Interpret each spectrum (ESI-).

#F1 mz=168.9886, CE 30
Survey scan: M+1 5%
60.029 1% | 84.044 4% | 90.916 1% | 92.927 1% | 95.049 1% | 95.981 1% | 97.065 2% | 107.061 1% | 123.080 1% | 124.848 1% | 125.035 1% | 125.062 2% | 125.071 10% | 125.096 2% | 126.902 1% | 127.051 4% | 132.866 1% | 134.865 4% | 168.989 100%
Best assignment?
Likely inorganic or metal-containing ion. This scan alone may not settle the call. It comes off at 198 s.

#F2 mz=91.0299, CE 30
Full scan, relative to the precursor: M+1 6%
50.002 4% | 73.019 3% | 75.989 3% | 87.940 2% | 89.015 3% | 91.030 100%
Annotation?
Tentative composition C5H3N2-. This scan alone may not settle the call. It comes off at 200 s.

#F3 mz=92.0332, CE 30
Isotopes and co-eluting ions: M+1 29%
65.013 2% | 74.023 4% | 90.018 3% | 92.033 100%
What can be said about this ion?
Tentative composition C5H3N2-. The selected precursor is its M+1 isotope peak. It comes off at 204 s.

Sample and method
Sample origin: Homo sapiens
Mass spectrometer: Thermo Q Exactive Plus Orbitrap
This injection: method: HILIC amide, negative mode, 1,2-13C-glucose labelling; material: cultured cells; strain: A549; genotype: doxycycline-inducible NRF2 knockdown (shNRF2); cell type: shNRF2-Luciferase; chromatography: HILIC; XBridge BEH Amide (100 x 2.1mm,2.5um)
Study: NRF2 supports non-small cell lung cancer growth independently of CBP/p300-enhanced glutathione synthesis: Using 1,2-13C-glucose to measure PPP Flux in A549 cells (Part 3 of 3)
